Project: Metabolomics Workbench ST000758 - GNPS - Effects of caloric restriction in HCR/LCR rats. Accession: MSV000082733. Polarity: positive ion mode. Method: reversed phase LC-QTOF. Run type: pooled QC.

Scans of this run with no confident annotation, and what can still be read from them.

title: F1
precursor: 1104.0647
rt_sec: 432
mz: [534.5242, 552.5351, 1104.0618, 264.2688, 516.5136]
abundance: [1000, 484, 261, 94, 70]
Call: Ion formula probably C70H139N2O6+. Much of the strong signal is not assigned to this ion.

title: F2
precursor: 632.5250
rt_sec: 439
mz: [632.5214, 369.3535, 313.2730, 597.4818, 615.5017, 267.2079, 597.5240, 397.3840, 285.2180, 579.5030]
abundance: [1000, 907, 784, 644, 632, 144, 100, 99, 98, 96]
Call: Ion formula probably C39H70NO5+.
Annotated peaks: 313.2730 = C19H37O3+ | 369.3535 = C27H45+ | 397.3840 = C29H49+ | 579.5030 = C39H65NO2+• | 615.5017 = C39H67O5+ (loss of NH3) | 632.5214 = C39H70NO5+ precursor

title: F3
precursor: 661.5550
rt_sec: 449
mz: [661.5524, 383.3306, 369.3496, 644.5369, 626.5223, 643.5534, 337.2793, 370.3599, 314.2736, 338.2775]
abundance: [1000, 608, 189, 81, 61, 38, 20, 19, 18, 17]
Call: Ion formula probably C45H73O3+. This ion alone may not settle the call.
Annotated peaks: 383.3306 = C27H43O+ | 661.5524 = C45H73O3+ precursor

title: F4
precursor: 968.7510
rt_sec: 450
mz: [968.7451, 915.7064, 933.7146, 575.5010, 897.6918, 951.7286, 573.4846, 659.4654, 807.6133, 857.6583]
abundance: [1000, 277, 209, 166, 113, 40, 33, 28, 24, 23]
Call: Mass differences fit NH3 to 951.7286, H2O + NH3 to 933.7146. No confident formula. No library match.

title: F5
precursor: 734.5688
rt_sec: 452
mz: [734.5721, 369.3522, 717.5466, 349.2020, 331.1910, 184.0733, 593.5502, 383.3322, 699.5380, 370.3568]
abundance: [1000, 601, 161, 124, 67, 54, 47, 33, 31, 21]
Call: Mass differences fit NH3 to 717.5466. Ranked ion formulas (unconfirmed): C47H76NO5+ 0.15. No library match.

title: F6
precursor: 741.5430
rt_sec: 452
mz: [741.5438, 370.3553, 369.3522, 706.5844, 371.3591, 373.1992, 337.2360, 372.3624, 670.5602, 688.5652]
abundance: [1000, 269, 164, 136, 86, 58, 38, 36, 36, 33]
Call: C47H74NaO5+; most likely C47H74O5 as [M+Na]+. No structure assigned. Likely class: Steroids and steroid derivatives. This ion alone may not settle the call.
Annotated peaks: 369.3522 = C27H45+ | 741.5438 = C47H74NaO5+ precursor

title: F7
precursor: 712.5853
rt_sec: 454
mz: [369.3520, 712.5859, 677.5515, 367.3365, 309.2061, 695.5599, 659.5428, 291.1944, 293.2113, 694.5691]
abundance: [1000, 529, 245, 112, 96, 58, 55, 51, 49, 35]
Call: C45H78NO5+; most likely C45H74O5 as [M+NH4]+. No structure assigned. Likely class: Steroids and steroid derivatives.
Annotated peaks: 291.1944 = C18H27O3+ | 293.2113 = C18H29O3+ | 309.2061 = C18H29O4+ | 367.3365 = C27H43+ | 369.3520 = C27H45+ | 659.5428 = C45H71O3+ (loss of 2 H2O + NH3) | 677.5515 = C45H73O4+ (loss of H2O + NH3) | 695.5599 = C45H75O5+ (loss of NH3) | 712.5859 = C45H78NO5+ precursor
Possible structures for C45H74O5 [M+NH4]+ (probability): CCCCCC(O)C=CC1C(O)CC(O)C1CC=CCC(=O)OC1CCC2(C)C(=CCC3C2CCC2(C)C(C(C)CCCC(C)C)CCC32)C1, p=0.26 | something else, p=0.74

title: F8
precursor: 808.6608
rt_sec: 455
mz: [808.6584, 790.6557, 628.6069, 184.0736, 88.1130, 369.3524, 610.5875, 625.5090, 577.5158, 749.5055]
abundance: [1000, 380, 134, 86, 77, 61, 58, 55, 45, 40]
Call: Mass differences fit H2O to 790.6557. By mass alone: 88.1130 C5H14N+. No confident formula. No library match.

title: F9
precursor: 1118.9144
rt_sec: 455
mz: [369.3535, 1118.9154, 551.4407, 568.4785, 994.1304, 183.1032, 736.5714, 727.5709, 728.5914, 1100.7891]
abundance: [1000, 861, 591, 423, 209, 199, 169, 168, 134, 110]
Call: Ion formula probably C74H120NO6+. This ion alone may not settle the call.

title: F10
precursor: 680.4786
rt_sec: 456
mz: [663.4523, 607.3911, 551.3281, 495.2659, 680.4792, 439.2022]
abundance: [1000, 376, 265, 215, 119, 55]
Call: Likely Tris(2,4-di-tert-butylphenyl)phosphate, CC(C)(C)c1ccc(OP(=O)(Oc2ccc(C(C)(C)C)cc2C(C)(C)C)Oc2ccc(C(C)(C)C)cc2C(C)(C)C)c(C(C)(C)C)c1 or a close isomer (C42H63O4P, [M+NH4]+). Likely class: Organic phosphoric acids and derivatives.
Annotated peaks: 439.2022 = C26H32O4P+ | 495.2659 = C30H40O4P+ | 551.3281 = C34H48O4P+ | 607.3911 = C38H56O4P+ (loss of C4H11N) | 663.4523 = C42H64O4P+ (loss of NH3) | 680.4792 = C42H67NO4P+ precursor
Possible structures for C42H63O4P [M+NH4]+ (probability): Tris(2,4-di-tert-butylphenyl)phosphate, CC(C)(C)c1ccc(OP(=O)(Oc2ccc(C(C)(C)C)cc2C(C)(C)C)Oc2ccc(C(C)(C)C)cc2C(C)(C)C)c(C(C)(C)C)c1, p=0.36 | tris(3,5-ditert-butylphenyl) phosphate, CC(C)(C)c1cc(OP(=O)(Oc2cc(C(C)(C)C)cc(C(C)(C)C)c2)Oc2cc(C(C)(C)C)cc(C(C)(C)C)c2)cc(C(C)(C)C)c1, p=0.04 | something else, p=0.60

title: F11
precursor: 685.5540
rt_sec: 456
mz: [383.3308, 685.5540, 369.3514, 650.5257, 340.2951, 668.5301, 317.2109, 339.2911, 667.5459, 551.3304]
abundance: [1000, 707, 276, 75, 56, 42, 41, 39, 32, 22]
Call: Ion formula probably C47H73O3+. This ion alone may not settle the call.
Annotated peaks: 317.2109 = C20H29O3+ | 369.3514 = C27H45+ | 383.3308 = C27H43O+ | 685.5540 = C47H73O3+ precursor

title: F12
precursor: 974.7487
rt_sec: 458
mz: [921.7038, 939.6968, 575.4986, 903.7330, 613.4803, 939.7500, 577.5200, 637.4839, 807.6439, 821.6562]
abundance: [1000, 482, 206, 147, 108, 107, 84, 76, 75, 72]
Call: A weak lead: Hex2Cer 42:1;O2, C54H103NO13, [M+H]+.
Annotated peaks: 577.5200 = C37H69O4+ | 921.7038 = C54H97O11+ (loss of 2 H2O + NH3)

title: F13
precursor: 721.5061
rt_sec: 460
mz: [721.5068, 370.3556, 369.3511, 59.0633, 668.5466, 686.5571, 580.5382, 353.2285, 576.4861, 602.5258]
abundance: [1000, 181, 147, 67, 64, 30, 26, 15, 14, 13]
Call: Ion formula probably C44H70N2O4P+. This ion alone may not settle the call.

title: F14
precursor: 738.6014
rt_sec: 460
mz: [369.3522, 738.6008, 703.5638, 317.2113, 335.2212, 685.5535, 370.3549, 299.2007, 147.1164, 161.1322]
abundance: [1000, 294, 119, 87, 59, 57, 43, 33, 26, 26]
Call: [M+NH4]+ of C47H76O5; a weak lead is CCCCCC(O)C=CC1C(O)CC(=O)C1CC=CCCCC(=O)OC1CCC2(C)C(=CCC3C2CCC2(C)C(C(C)CCCC(C)C)CCC32)C1 or something close to it. Likely class: Steroids and steroid derivatives.
Annotated peaks: 317.2113 = C20H29O3+ | 335.2212 = C20H31O4+ | 369.3522 = C27H45+ | 685.5535 = C47H73O3+ (loss of 2 H2O + NH3) | 703.5638 = C47H75O4+ (loss of H2O + NH3) | 738.6008 = C47H80NO5+ precursor
Possible structures for C47H76O5 [M+NH4]+ (probability): CCCCCC(O)C=CC1C(O)CC(=O)C1CC=CCCCC(=O)OC1CCC2(C)C(=CCC3C2CCC2(C)C(C(C)CCCC(C)C)CCC32)C1, p=0.30 | something else, p=0.70

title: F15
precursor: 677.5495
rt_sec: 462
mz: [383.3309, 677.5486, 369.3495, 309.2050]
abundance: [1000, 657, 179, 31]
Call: Ion formula probably C45H73O4+. Likely class: Steroids and steroid derivatives.
Annotated peaks: 383.3309 = C27H43O+ | 677.5486 = C45H73O4+ precursor

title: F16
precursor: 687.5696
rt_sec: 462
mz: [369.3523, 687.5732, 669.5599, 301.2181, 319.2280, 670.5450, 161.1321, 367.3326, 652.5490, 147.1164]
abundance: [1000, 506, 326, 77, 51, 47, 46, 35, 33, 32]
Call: C47H75O3+; most likely C47H74O3 as [M+H]+. No structure assigned. Likely class: Steroids and steroid derivatives.
Annotated peaks: 161.1321 = C12H17+ | 301.2181 = C20H29O2+ | 319.2280 = C20H31O3+ | 369.3523 = C27H45+ | 669.5599 = C47H73O2+ (loss of H2O) | 687.5732 = C47H75O3+ precursor

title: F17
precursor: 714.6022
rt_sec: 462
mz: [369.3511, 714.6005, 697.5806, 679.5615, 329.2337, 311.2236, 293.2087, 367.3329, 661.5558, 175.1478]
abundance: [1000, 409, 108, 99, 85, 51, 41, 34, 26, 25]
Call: A weak lead: CE 18:2;O3, C45H76O5, [M+NH4]+.
Annotated peaks: 311.2236 = C18H31O4+ | 329.2337 = C18H33O5+ | 369.3511 = C27H45+ | 697.5806 = C45H77O5+ (loss of NH3) | 714.6005 = C45H80NO5+ precursor

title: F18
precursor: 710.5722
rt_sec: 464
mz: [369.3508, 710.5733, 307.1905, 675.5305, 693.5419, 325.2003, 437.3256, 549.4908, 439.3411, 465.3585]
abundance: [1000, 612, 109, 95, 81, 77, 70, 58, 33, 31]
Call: Ion formula probably C45H76NO5+.
Annotated peaks: 307.1905 = C18H27O4+ | 325.2003 = C18H29O5+ | 369.3508 = C27H45+ | 437.3256 = C26H45O5+ | 693.5419 = C45H73O5+ (loss of NH3) | 710.5733 = C45H76NO5+ precursor

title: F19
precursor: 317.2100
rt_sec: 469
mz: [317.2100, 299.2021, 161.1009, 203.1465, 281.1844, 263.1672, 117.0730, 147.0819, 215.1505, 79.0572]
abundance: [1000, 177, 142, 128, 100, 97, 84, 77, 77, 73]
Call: The ion is C20H29O3+.

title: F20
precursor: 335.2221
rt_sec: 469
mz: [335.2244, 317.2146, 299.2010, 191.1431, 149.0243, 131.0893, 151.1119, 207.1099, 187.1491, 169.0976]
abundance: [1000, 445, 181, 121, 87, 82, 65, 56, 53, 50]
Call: C20H31O4+; most likely C20H30O4 as [M+H]+. No structure assigned.

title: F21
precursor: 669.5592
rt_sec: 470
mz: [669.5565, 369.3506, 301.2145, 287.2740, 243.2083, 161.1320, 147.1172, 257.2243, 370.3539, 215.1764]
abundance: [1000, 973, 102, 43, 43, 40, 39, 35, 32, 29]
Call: [M+H]+ of C47H72O2; a weak lead is CC(C=CC1=C(C)CCCC1(C)C)=CC=CC(C)=CC(=O)OC1CCC2(C)C(=CCC3C2CCC2(C)C(C(C)CCCC(C)C)CCC32)C1 or something close to it.
Annotated peaks: 161.1320 = C12H17+ | 287.2740 = C21H35+ | 369.3506 = C27H45+ | 669.5565 = C47H73O2+ precursor
Possible structures for C47H72O2 [M+H]+ (probability): CC(C=CC1=C(C)CCCC1(C)C)=CC=CC(C)=CC(=O)OC1CCC2(C)C(=CCC3C2CCC2(C)C(C(C)CCCC(C)C)CCC32)C1, p=0.21 | CC(C=CC1=C(C)CCCC1(C)C)=CC=CC(C)=CC(=O)OC1CCC2(C)C(=CCC3C4CC(C(C)CCCC(C)C)CC4(C)CCC32)C1, p=0.11 | something else, p=0.68

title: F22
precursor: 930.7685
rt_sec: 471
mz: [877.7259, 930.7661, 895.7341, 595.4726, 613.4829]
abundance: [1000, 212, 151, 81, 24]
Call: Ion formula probably C57H104NO8+.
Annotated peaks: 877.7259 = C57H97O6+ (loss of 2 H2O + NH3) | 895.7341 = C57H99O7+ (loss of H2O + NH3) | 930.7661 = C57H104NO8+ precursor

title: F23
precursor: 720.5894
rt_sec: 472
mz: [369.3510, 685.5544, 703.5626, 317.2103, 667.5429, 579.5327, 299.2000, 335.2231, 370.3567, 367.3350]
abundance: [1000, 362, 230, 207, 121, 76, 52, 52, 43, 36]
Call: Tentatively CCCCCC(O)C=CC1C(=O)C=CC1CC=CCCCC(=O)OC1CCC2(C)C(=CCC3C2CCC2(C)C(C(C)CCCC(C)C)CCC32)C1 (C47H74O4, [M+NH4]+). Likely class: Steroids and steroid derivatives.
Annotated peaks: 299.2000 = C20H27O2+ | 317.2103 = C20H29O3+ | 335.2231 = C20H31O4+ | 369.3510 = C27H45+ | 579.5327 = C37H71O4+ | 667.5429 = C47H71O2+ (loss of 2 H2O + NH3) | 685.5544 = C47H73O3+ (loss of H2O + NH3) | 703.5626 = C47H75O4+ (loss of NH3)
Possible structures for C47H74O4 [M+NH4]+ (probability): CCCCCC(O)C=CC1C(=O)C=CC1CC=CCCCC(=O)OC1CCC2(C)C(=CCC3C2CCC2(C)C(C(C)CCCC(C)C)CCC32)C1, p=0.60 | something else, p=0.40

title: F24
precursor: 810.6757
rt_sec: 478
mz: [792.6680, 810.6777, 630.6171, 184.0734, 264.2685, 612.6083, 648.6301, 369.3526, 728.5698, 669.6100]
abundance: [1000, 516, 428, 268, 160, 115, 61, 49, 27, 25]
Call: A weak lead: HexCer 42:2;O2, C48H91NO8, [M+H]+.
Annotated peaks: 184.0734 = C9H12O4+• | 264.2685 = C18H34N+ | 369.3526 = C27H45+ | 612.6083 = C42H78NO+ | 630.6171 = C42H80NO2+ | 648.6301 = C42H82NO3+ | 792.6680 = C48H90NO7+ (loss of H2O) | 810.6777 = C48H92NO8+ precursor

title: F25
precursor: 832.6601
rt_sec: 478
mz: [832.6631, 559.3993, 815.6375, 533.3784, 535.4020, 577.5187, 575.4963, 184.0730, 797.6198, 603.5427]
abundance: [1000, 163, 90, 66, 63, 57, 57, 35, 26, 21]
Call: A weak lead: HexCer 42:2;O2, C48H91NO8, [M+Na]+. This ion alone may not settle the call.
Annotated peaks: 535.4020 = C32H55O6+ | 559.3993 = C32H56NaO6+ | 815.6375 = C48H88NaO8+ (loss of NH3) | 832.6631 = C48H91NNaO8+ precursor

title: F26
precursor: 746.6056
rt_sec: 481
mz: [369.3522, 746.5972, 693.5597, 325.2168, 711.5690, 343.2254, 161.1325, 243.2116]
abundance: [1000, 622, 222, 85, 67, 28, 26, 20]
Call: Ranked ion formulas (unconfirmed): C42H85NO7P+ 0.77; C49H80NO4+ 0.19. The first would be C42H84NO7P as [M+H]+. If C42H85NO7P+: fragment formulas: 711.5690 C42H80O6P+, 693.5597 C42H78O5P+, 369.3522 C27H45+, 325.2168 C22H29O2+. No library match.

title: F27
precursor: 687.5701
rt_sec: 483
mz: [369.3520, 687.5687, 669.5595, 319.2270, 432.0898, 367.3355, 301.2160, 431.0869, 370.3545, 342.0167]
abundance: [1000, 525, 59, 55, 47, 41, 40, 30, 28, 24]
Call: C47H75O3+; most likely C47H74O3 as [M+H]+. No structure assigned. Likely class: Steroids and steroid derivatives. A better scan would help confirm this.
Annotated peaks: 301.2160 = C20H29O2+ | 319.2270 = C20H31O3+ | 367.3355 = C27H43+ | 369.3520 = C27H45+ | 669.5595 = C47H73O2+ (loss of H2O) | 687.5687 = C47H75O3+ precursor

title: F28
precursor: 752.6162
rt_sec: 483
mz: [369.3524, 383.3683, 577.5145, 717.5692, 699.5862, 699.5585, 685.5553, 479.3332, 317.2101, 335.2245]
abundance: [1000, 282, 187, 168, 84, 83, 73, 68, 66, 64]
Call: Ion formula probably C48H82NO5+.
Annotated peaks: 317.2101 = C20H29O3+ | 369.3524 = C27H45+ | 383.3683 = C28H47+ | 685.5553 = C47H73O3+ (loss of CH9NO2)

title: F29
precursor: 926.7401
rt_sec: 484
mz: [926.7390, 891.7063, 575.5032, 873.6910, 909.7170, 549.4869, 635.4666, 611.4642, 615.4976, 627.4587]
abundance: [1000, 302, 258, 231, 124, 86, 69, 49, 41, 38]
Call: Ion formula probably C57H100NO8+.
Annotated peaks: 549.4869 = C35H65O4+ | 575.5032 = C37H67O4+ | 611.4642 = C39H63O5+ | 615.4976 = C39H67O5+ | 891.7063 = C57H95O7+ (loss of H2O + NH3) | 909.7170 = C57H97O8+ (loss of NH3) | 926.7390 = C57H100NO8+ precursor

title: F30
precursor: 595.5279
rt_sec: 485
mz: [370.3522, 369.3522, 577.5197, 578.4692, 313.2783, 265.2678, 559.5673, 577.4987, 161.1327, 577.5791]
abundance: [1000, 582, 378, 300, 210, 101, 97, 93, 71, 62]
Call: Ion formula probably C37H71O5+. Much of the strong signal is not assigned to this ion.
